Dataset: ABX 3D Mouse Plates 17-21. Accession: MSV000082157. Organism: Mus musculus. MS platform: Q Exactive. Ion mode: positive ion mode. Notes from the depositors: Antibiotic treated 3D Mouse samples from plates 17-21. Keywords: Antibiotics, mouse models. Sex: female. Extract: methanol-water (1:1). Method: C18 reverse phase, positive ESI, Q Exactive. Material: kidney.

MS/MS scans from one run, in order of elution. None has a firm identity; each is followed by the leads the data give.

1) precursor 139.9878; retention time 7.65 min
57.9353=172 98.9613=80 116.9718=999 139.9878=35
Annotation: Likely inorganic or metal-containing ion. A better scan would help confirm this. (p = 0.78)

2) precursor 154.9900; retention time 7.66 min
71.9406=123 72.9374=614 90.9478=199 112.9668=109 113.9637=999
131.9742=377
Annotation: Likely inorganic or metal-containing ion. (p = 0.80)

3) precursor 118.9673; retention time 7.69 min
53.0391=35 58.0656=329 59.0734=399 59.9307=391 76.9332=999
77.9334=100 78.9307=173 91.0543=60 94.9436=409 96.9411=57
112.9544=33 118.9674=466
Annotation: Likely inorganic or metal-containing ion. (p = 0.80)

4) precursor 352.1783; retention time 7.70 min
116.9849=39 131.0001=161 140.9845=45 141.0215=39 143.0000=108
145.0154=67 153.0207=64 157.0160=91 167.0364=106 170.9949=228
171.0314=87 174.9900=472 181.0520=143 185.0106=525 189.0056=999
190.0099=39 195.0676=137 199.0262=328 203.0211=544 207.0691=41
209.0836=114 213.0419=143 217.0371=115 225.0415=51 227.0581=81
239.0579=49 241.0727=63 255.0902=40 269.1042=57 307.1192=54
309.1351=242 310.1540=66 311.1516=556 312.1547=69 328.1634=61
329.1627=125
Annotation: Likely metal adduct ion. (p = 0.76)

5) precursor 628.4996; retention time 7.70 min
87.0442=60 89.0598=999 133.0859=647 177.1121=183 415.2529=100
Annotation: [M+NH4]+ of C32H66O10; a weak lead is CCCCCCCCCCCCCCOCCOCCOCCOCCOCCOCCOCCOCCOCCO or something close to it. Likely class: Organooxygen compounds. (p = 0.66).
Peak formulas, by exact mass: 87.0442 C4H7O2+ | 89.0598 C4H9O2+ | 133.0859 C6H13O3+ | 177.1121 C8H17O4+ | 415.2529 C18H39O10+
Chance of each structure for C32H66O10 [M+NH4]+: CCCCCCCCCCCCCCOCCOCCOCCOCCOCCOCCOCCOCCOCCO (0.66) | something else (0.34)

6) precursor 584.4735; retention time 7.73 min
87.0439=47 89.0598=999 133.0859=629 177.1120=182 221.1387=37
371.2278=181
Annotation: [M+NH4]+ of C30H62O9; a weak lead is CCCCCCCCCCCCCCOCCOCCOCCOCCOCCOCCOCCOCCO or something close to it. (p = 0.60).
Peak formulas, by exact mass: 87.0439 C4H7O2+ | 89.0598 C4H9O2+ | 133.0859 C6H13O3+ | 177.1120 C8H17O4+ | 371.2278 C16H35O9+
Chance of each structure for C30H62O9 [M+NH4]+: CCCCCCCCCCCCCCOCCOCCOCCOCCOCCOCCOCCOCCO (0.60) | something else (0.40)

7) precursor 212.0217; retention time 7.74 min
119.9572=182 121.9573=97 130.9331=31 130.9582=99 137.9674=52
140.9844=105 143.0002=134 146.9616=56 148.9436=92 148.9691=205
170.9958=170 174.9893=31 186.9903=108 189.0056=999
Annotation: Likely inorganic or metal-containing ion. A better scan would help confirm this. (p = 0.78)

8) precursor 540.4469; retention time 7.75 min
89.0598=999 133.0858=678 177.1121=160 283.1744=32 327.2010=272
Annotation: [M+NH4]+ of C28H58O8; a weak lead is CCCCCCCCCCCCCCOCCOCCOCCOCCOCCOCCOCCO or something close to it. (p = 0.61).
Peak formulas, by exact mass: 327.2010 C14H31O8+
Chance of each structure for C28H58O8 [M+NH4]+: CCCCCCCCCCCCCCOCCOCCOCCOCCOCCOCCOCCO (0.61) | something else (0.39)

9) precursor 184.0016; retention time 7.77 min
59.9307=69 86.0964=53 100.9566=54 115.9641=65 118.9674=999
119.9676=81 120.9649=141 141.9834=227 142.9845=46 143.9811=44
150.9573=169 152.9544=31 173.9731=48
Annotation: Likely inorganic or metal-containing ion. (p = 0.80)

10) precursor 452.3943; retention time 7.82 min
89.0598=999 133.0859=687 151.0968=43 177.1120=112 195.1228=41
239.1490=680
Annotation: Likely CCCCCCCCCCCCCCOCCOCCOCCOCCOCCO or a close isomer (C24H50O6, [M+NH4]+). (p = 0.75).
Peak formulas, by exact mass: 151.0968 C6H15O4+ | 195.1228 C8H19O5+ | 239.1490 C10H23O6+
Chance of each structure for C24H50O6 [M+NH4]+: CCCCCCCCCCCCCCOCCOCCOCCOCCOCCO (0.75) | something else (0.25)

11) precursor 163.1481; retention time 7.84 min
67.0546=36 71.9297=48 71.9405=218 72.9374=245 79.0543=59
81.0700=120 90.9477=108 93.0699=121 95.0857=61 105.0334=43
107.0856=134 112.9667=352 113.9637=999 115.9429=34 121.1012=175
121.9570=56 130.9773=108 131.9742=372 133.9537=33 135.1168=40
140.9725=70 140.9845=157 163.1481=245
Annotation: Tentative composition C12H19+. Some main peaks are unassigned, so the spectrum may be mixed.

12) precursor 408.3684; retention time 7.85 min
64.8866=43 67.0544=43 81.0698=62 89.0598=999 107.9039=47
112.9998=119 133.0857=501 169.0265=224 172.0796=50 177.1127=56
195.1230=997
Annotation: [M+NH4]+ of C22H46O5; a weak lead is 2-[2-[2-(2-tetradecoxyethoxy)ethoxy]ethoxy]ethanol, CCCCCCCCCCCCCCOCCOCCOCCOCCO or something close to it. (p = 0.62).
Peak formulas, by exact mass: 67.0544 C5H7+ | 81.0698 C6H9+ | 195.1230 C8H19O5+
Chance of each structure for C22H46O5 [M+NH4]+: 2-[2-[2-(2-tetradecoxyethoxy)ethoxy]ethoxy]ethanol, CCCCCCCCCCCCCCOCCOCCOCCOCCO (0.62) | something else (0.38)

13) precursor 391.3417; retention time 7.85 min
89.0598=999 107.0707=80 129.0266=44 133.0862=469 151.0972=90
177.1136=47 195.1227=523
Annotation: Likely 2-[2-[2-(2-tetradecoxyethoxy)ethoxy]ethoxy]ethanol, CCCCCCCCCCCCCCOCCOCCOCCOCCO or a close isomer (C22H46O5, [M+H]+). (p = 0.72).
Peak formulas, by exact mass: 107.0707 C4H11O3+ | 151.0972 C6H15O4+ | 195.1227 C8H19O5+ (C14H28 lost)
Chance of each structure for C22H46O5 [M+H]+: 2-[2-[2-(2-tetradecoxyethoxy)ethoxy]ethoxy]ethanol, CCCCCCCCCCCCCCOCCOCCOCCOCCO (0.72) | something else (0.28)

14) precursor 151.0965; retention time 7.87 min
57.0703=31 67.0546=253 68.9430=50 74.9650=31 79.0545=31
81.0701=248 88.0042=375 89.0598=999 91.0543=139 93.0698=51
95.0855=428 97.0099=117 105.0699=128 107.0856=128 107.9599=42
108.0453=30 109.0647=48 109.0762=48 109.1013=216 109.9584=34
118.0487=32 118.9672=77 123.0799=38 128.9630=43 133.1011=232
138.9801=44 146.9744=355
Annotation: [M+H]+ of C6H14O4, probably Triethylene glycol, OCCOCCOCCO.

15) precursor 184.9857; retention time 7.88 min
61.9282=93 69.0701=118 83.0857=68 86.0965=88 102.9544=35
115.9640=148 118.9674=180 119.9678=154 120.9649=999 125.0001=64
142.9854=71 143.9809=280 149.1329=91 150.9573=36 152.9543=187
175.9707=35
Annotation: Likely inorganic or metal-containing ion. (p = 0.80)

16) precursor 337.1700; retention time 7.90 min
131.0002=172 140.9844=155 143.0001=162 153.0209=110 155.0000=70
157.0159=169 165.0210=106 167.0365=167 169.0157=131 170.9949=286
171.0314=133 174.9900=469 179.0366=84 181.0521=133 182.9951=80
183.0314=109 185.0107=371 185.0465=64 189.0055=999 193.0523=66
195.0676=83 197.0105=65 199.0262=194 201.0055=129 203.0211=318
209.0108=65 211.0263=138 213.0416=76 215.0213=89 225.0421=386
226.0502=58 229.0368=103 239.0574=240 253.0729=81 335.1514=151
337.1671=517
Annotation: Reads as nickel adduct ion (NiC15H35O2S+). (p = 0.66)
